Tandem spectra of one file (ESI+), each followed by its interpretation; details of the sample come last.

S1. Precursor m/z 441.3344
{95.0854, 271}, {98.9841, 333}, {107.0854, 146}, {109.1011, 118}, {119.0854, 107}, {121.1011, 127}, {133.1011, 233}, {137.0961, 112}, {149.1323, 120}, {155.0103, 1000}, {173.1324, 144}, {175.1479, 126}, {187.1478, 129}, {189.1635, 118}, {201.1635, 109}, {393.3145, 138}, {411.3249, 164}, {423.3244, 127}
Precursor loses H2O to 423.3244, CH2O to 411.3249. By mass alone: 173.1324 C13H17+, 149.1323 C11H17+, 137.0961 C9H13O+, 133.1011 C10H13+, 121.1011 C9H13+, 119.0854 C9H11+, 109.1011 C8H13+, 107.0854 C8H11+, 95.0854 C7H11+. Eluted at 7.2 min.

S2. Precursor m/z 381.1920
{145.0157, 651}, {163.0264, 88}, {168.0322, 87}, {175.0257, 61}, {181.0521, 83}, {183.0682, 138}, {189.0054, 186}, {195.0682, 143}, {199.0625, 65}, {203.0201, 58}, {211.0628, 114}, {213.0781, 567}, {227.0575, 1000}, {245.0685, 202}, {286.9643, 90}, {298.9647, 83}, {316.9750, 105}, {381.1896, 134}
Candidate ion formulas, none certain: C19H30N2O4P+ 0.40. Eluted at 7.3 min.

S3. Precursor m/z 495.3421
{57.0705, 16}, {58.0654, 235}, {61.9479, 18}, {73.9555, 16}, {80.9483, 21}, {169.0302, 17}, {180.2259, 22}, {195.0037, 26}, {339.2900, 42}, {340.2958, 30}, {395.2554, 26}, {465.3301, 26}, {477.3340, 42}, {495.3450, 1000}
Composition C30H48NaO4+; not identified further. Another ion of the same compound would help confirm this. Eluted at 7.4 min.

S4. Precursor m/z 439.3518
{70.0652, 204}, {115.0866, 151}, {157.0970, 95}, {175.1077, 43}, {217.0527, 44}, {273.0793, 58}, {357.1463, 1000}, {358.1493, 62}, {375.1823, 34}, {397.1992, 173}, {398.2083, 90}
By mass alone: 157.0970 C7H13N2O2+, 115.0866 C5H11N2O+, 70.0652 C4H8N+. Eluted at 7.9 min.

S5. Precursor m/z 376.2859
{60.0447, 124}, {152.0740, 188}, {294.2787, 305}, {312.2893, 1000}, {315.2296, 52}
C20H42NO3S+; most likely C20H41NO3S as [M+H]+. No structure assigned. Eluted at 6.9 min.
Peaks: 312.2893 = C19H38NO2+ | 294.2787 = C19H36NO+ | 152.0740 = C5H14NO2S+ | 60.0447 = C2H6NO+

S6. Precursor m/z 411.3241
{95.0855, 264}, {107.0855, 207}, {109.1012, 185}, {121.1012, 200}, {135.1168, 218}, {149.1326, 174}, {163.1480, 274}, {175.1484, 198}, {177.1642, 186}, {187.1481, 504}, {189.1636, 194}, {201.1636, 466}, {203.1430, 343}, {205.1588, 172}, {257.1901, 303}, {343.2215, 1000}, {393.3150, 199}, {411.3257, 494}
Composition C28H43O2+; not identified further. Eluted at 7.9 min.
Peaks: 411.3257 = C28H43O2+ (precursor) | 393.3150 = C28H41O+ | 257.1901 = C18H25O+ | 205.1588 = C14H21O+ | 203.1430 = C14H19O+ | 201.1636 = C15H21+ | 189.1636 = C14H21+ | 187.1481 = C14H19+ | 177.1642 = C13H21+ | 175.1484 = C13H19+ | 163.1480 = C12H19+ | 149.1326 = C11H17+ | 135.1168 = C10H15+ | 121.1012 = C9H13+ | 109.1012 = C8H13+ | 107.0855 = C8H11+ | 95.0855 = C7H11+

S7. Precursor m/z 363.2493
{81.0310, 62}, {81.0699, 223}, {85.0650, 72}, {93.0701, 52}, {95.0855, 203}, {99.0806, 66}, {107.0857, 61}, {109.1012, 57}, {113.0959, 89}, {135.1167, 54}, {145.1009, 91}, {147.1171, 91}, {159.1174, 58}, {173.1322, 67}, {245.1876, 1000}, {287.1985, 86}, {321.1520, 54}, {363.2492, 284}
Tentative composition C20H36NaO4+. Eluted at 7.0 min.
Peaks: 363.2492 = C20H36NaO4+ (precursor) | 287.1985 = C17H28NaO2+ | 245.1876 = C15H26NaO+ | 173.1322 = C13H17+ | 159.1174 = C12H15+ | 147.1171 = C11H15+ | 145.1009 = C11H13+ | 135.1167 = C10H15+ | 113.0959 = C7H13O+ | 109.1012 = C8H13+ | 107.0857 = C8H11+ | 99.0806 = C6H11O+ | 95.0855 = C7H11+ | 93.0701 = C7H9+ | 85.0650 = C5H9O+ | 81.0699 = C6H9+ | 81.0310 = C3H6NaO+

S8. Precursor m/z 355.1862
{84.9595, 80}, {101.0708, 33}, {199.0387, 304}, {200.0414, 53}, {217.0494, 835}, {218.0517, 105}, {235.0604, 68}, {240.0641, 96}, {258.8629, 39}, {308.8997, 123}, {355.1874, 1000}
C20H28NaO4+; most likely C20H28O4 as [M+Na]+. No structure assigned. Eluted at 6.8 min.

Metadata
Species: Gorilla gorilla
MS platform: Q Exactive
This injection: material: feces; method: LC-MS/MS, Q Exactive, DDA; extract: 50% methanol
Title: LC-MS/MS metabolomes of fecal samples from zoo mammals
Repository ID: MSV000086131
